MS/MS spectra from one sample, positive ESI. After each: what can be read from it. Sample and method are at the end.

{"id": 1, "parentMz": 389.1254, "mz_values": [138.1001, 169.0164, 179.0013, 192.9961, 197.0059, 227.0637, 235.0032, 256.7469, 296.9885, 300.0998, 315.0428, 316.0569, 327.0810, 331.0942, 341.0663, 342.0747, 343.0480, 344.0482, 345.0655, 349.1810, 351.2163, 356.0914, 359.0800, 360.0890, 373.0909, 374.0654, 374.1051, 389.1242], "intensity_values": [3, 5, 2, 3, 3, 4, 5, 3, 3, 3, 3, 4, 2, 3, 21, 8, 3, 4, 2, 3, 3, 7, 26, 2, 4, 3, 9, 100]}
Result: Tentative composition C20H21O8+. It comes off at 6.0 min.

{"id": 2, "parentMz": 389.1247, "mz_values": [115.0818, 149.0175, 162.0656, 169.0120, 197.0065, 237.8029, 242.9996, 301.0327, 312.9447, 314.0809, 315.0521, 328.0940, 331.0807, 341.0687, 342.0687, 343.0243, 343.0645, 343.0922, 344.0821, 345.0971, 356.0822, 359.0771, 360.0782, 373.0933, 373.2287, 374.0928, 382.9790, 389.1247], "intensity_values": [1, 1, 1, 6, 2, 1, 2, 1, 1, 2, 2, 2, 3, 4, 4, 1, 1, 2, 2, 2, 3, 27, 7, 4, 1, 4, 1, 100], "ann": ["", "", "", "C7H5O5+", "C8H5O6+ (loss of C12H16O2)", "", "", "C15H9O7+ (loss of C5H12O)", "", "", "", "", "C17H15O7+ (loss of C3H6O)", "", "", "", "", "", "", "C18H17O7+ (loss of C2H4O)", "", "C18H15O8+ (loss of C2H6)", "", "C19H17O8+ (loss of CH4)", "", "", "", "C20H21O8+ precursor"]}
Result: Likely formula C20H20O8 ([M+H]+, ion C20H21O8+). Likely class: Flavonoids. This scan alone may not settle the call. Confidence 0.92. It comes off at 6.1 min.
Possible structures for C20H20O8 [M+H]+ (probability): 19% 5-Demethylnobiletin, COc1ccc(-c2cc(=O)c3c(O)c(OC)c(OC)c(OC)c3o2)cc1OC; 5% UNII-8YB4C23QVN, COc1ccc(-c2cc(=O)c3c(OC)c(OC)c(O)c(OC)c3o2)cc1OC; 76% something else

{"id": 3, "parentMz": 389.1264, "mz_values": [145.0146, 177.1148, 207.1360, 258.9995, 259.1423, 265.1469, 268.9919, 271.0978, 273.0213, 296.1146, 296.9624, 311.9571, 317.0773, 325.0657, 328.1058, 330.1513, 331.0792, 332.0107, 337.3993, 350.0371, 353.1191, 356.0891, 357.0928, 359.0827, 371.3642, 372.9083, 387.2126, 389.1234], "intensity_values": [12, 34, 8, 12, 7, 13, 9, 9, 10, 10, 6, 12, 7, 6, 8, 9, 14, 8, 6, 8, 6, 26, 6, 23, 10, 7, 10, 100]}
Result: Composition C20H21O8+; not identified further. This scan alone may not settle the call. It comes off at 5.9 min.

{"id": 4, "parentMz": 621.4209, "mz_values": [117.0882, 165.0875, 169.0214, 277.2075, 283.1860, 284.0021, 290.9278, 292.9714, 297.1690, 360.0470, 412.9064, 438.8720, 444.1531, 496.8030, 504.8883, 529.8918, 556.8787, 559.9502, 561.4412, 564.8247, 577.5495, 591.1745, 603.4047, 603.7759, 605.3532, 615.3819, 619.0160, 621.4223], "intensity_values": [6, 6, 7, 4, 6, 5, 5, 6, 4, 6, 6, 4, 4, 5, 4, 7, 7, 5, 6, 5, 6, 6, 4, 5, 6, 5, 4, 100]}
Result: Composition C30H62NaO11+; not identified further. Another ion of the same compound would help confirm this. It comes off at 5.9 min.

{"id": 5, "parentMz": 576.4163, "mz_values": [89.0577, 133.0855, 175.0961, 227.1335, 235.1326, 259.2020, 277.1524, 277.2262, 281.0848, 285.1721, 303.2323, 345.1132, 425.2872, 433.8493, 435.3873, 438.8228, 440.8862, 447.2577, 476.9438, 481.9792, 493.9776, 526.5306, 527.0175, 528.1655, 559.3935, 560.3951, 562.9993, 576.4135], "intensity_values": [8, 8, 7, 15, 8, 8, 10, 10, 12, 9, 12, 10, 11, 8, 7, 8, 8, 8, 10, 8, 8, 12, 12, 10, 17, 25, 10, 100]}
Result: Tentative composition C30H58NO9+. This scan alone may not settle the call. It comes off at 6.7 min.

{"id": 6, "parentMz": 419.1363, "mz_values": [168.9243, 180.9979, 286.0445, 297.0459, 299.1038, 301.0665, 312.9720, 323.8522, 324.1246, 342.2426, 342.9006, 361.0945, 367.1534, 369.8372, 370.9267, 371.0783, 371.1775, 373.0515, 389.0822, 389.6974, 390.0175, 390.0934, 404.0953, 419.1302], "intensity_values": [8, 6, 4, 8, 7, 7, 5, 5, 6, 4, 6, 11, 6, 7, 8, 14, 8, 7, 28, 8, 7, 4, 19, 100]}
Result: Composition C21H23O9+; not identified further. This scan alone may not settle the call. It comes off at 6.3 min.

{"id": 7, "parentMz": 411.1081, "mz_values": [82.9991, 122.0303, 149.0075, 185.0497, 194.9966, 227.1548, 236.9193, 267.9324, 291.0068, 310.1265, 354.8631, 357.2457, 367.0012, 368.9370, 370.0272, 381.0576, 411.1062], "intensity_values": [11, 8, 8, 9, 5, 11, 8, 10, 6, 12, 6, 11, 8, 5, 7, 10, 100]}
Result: Tentative composition C20H20NaO8+. This scan alone may not settle the call. It comes off at 6.0 min.

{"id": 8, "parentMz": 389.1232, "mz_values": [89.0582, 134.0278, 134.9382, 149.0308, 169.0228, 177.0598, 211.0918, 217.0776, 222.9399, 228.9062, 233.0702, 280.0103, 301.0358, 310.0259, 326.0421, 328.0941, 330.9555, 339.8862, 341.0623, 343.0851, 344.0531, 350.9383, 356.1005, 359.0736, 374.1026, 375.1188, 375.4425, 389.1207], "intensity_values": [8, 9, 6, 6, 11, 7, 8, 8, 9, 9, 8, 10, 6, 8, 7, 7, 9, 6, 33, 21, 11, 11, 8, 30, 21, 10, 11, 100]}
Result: Composition C20H21O8+; not identified further. This scan alone may not settle the call. It comes off at 6.1 min.

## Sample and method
Sample origin: Citrus sinensis
Mass spectrometer: maXis 4G
Study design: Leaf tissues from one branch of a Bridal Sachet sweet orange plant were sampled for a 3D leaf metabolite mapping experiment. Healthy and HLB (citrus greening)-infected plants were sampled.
Extract: ethanol (100%)
Material: leaf
Data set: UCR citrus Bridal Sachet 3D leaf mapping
